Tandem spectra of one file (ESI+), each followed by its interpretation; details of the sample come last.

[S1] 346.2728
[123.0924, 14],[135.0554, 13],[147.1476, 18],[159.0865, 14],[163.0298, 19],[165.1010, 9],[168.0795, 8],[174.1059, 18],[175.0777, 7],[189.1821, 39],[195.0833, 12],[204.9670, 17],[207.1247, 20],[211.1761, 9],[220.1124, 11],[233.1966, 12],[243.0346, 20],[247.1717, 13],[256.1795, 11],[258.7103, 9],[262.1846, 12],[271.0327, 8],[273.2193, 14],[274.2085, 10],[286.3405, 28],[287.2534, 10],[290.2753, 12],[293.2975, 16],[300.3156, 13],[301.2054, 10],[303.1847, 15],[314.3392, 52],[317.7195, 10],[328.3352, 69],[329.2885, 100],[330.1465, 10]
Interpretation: Best ion formula, uncertain: C22H36NO2+. This scan alone may not settle the call. Retention time: 20.8 min.

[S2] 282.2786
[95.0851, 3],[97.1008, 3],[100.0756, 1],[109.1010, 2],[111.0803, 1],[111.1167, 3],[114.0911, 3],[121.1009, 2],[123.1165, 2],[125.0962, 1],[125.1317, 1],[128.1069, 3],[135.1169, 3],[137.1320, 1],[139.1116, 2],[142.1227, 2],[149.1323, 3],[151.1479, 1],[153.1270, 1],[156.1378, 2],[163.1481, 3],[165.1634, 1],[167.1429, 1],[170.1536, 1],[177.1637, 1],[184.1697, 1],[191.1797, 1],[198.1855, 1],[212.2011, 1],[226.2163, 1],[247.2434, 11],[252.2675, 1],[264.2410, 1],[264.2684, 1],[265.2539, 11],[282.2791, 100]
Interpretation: Mass differences fit H2O to 264.2684, C4H8 to 226.2163. Composition C18H36NO+; not identified further. Likely class: Fatty Acyls. (p = 0.99). Retention time: 20.9 min.

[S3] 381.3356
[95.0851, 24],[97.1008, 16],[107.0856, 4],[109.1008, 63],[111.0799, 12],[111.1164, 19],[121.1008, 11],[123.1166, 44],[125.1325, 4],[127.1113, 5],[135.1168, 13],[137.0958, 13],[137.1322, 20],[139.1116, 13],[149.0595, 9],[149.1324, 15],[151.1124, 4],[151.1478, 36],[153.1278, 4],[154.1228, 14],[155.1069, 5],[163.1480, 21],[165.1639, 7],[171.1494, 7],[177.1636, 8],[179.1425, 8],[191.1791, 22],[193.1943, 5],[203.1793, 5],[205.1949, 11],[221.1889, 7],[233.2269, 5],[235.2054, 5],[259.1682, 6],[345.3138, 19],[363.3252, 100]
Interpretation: Mass differences fit H2O to 363.3252. Assigned ions: 363.3252 C24H43O2+, 191.1791 C14H23+, 151.1478 C11H19+, 123.1166 C9H15+, 109.1008 C8H13+, 95.0851 C7H11+. Likely formula C24H44O3 ([M+H]+, ion C24H45O3+). (p = 0.81). Retention time: 20.6 min.

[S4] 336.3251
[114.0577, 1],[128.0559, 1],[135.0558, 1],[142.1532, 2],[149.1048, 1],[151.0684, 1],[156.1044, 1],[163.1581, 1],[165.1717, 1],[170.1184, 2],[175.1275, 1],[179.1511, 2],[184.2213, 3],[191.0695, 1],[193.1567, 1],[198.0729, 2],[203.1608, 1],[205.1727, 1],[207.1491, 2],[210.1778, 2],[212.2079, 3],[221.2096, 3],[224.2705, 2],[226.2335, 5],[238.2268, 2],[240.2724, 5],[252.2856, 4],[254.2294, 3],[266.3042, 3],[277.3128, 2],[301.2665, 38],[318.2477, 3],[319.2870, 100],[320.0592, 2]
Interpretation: Composition C22H42NO+; not identified further. This scan alone may not settle the call. Retention time: 20.3 min.

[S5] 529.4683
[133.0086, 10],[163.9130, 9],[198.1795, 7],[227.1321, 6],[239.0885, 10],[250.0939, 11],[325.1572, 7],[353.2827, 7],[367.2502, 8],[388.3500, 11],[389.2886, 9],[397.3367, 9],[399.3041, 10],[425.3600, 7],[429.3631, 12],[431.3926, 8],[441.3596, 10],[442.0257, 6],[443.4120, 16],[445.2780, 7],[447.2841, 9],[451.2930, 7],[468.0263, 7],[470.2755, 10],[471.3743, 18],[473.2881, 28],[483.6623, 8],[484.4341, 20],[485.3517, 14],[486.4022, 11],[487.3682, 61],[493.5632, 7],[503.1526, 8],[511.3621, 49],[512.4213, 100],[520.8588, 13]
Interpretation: Composition C32H62N2NaO2+; not identified further. This ion alone may not settle the call. Much of the strong signal is not assigned to this ion. Retention time: 20.8 min.

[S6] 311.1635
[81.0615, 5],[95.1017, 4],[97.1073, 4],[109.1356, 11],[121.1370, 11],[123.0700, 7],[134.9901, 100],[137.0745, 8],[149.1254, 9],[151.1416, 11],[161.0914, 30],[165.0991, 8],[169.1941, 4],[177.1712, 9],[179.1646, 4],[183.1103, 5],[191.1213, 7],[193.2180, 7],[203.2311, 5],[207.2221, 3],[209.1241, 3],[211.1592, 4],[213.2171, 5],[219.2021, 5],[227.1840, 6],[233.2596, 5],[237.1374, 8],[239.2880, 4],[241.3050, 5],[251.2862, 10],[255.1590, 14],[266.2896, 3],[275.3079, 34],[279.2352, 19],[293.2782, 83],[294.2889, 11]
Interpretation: Composition C20H23O3+; not identified further. This scan alone may not settle the call. Much of the strong signal is not assigned to this ion. Retention time: 20.8 min.

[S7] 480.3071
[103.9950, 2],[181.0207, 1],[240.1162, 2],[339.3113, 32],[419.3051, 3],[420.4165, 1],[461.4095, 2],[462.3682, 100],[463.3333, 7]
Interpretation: Composition C23H47NO7P+; not identified further. This scan alone may not settle the call. Much of the strong signal is not assigned to this ion. Retention time: 20.5 min.

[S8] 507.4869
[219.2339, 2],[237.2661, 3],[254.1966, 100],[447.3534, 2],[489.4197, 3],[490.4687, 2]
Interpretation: Best ion formula, uncertain: C32H63N2O2+. This scan alone may not settle the call. Retention time: 20.4 min.

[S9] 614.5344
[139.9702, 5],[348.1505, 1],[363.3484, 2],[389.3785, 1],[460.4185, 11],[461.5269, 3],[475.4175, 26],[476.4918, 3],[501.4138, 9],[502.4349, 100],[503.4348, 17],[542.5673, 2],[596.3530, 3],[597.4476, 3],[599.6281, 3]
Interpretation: Reads as inorganic or metal-containing ion. This scan alone may not settle the call. (p = 0.78). Retention time: 20.6 min.

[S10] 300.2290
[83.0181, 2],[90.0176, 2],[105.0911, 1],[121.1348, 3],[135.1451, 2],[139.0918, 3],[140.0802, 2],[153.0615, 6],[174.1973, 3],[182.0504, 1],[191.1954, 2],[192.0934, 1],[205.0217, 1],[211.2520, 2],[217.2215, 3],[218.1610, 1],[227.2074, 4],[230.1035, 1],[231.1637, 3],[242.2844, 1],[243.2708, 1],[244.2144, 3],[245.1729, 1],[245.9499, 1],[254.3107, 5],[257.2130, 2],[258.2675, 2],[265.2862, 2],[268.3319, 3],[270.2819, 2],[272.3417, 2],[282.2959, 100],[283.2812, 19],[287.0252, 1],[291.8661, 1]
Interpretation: Composition C18H31NNaO+; not identified further. This ion alone may not settle the call. Retention time: 20.7 min.

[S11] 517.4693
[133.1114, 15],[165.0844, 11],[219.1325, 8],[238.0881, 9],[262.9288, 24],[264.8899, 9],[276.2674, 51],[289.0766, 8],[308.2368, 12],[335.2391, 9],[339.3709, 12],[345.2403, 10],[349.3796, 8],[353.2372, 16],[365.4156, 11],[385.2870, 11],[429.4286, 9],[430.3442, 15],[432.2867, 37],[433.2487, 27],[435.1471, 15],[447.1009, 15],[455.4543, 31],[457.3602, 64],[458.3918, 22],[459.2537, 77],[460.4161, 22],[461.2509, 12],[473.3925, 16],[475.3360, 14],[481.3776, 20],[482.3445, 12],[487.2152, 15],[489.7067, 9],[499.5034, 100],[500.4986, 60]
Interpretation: Best ion formula, uncertain: C31H62N2NaO2+. This ion alone may not settle the call. Much of the strong signal is not assigned to this ion. Retention time: 20.2 min.

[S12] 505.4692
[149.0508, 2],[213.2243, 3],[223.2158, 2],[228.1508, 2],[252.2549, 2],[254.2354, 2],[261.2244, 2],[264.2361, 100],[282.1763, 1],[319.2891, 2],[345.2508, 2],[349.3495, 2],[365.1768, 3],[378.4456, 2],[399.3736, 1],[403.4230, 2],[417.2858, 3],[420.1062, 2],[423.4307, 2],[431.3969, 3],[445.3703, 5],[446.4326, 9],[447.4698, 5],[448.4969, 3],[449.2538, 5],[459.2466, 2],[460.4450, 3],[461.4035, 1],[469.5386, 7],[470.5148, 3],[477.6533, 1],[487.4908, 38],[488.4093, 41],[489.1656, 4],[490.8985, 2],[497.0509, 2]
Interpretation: Best ion formula, uncertain: C30H62N2NaO2+. This ion alone may not settle the call. Much of the strong signal is not assigned to this ion. Retention time: 20.3 min.

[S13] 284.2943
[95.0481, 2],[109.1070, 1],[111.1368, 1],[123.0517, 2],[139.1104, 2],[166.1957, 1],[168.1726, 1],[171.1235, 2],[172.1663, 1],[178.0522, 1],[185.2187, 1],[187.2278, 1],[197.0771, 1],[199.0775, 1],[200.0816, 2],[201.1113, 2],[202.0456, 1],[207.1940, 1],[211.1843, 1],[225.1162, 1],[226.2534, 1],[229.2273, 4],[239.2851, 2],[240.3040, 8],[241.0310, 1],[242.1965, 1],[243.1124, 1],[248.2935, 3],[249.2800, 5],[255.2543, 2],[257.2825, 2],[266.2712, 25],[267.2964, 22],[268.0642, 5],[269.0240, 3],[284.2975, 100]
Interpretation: Mass differences fit CO2 to 240.3040. Retention time: 20.8 min.

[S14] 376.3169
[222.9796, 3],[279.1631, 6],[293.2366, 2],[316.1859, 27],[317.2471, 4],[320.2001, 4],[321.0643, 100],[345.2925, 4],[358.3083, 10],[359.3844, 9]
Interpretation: Best ion formula, uncertain: C22H43NNaO2+. This ion alone may not settle the call. Retention time: 20.3 min.

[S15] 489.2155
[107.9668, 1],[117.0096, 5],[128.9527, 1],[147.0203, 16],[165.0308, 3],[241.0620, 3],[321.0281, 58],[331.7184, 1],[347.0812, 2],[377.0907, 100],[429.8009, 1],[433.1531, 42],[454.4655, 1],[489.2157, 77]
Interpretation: Mass differences fit C4H8 to 433.1531. Tentative formulas, best first: C23H39O7P2+, score 0.35; C28H35NaO4P+, score 0.13. Retention time: 20.4 min.

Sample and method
Organism: Homo sapiens
MS platform: LTQ Orbitrap Velos
Preparation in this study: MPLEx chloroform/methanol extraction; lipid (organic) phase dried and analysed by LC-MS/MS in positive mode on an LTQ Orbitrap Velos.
This injection: treatment: MERS-CoV delta4b mutant infection; method: lipidomics, positive mode; material: Calu-3 2B4 cells; time: 24 hours
Study: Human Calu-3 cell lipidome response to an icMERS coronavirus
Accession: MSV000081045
